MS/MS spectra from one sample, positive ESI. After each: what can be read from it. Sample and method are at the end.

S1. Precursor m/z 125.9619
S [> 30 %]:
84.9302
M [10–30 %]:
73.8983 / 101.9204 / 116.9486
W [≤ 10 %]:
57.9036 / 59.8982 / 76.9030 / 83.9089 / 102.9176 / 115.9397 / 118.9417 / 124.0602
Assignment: Reads as inorganic or metal-containing ion. RT 12.3 min.

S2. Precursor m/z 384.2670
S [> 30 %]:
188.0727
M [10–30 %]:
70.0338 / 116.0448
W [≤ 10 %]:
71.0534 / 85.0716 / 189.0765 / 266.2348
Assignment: Best ion formula, uncertain: C23H34N3O2+. Much of the strong signal is not assigned to this ion. RT 5.8 min.

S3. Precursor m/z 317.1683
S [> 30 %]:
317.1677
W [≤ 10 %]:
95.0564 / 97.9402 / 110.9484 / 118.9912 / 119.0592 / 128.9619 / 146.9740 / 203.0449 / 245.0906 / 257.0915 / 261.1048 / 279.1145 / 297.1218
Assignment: Neutral losses: C4H8 to 261.1048. No formula scored well. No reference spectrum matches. RT 6.3 min.

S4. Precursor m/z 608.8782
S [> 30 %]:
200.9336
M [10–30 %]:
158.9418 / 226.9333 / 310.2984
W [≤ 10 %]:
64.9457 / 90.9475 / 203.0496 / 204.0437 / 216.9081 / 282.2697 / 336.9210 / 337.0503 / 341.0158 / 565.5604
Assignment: Reads as inorganic or metal-containing ion. RT 10.7 min.

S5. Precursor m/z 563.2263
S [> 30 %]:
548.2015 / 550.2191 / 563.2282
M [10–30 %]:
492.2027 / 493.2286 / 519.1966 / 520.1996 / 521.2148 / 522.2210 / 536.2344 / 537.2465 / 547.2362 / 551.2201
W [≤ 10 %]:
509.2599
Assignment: Candidate ion formulas, none certain: C27H34F2N4O5P+ 0.10. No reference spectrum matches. RT 5.5 min.

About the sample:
Organism listed for the study: Rivulariaceae
Mass spectrometer: maXis
Study design: Extracts and solid-phase extraction (SPE) fractions of cyanobacteria (Rivulariaceae) were analysed by LC-MS/MS for molecular networking. The runs include crude extracts, SPE fractions, methanol blanks and QC samples; no treatment comparison is designed.
Preparation in this study: Cyanobacteria extracts and SPE fractions; UltiMate 3000 UPLC, Kinetex 1.7 um C18 column (50x2.1 mm), maXis Impact HD Q-TOF, ESI.
Method: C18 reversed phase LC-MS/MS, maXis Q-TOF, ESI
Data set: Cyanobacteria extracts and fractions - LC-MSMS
Keywords: Rivulariaceae, Cyanobacteria
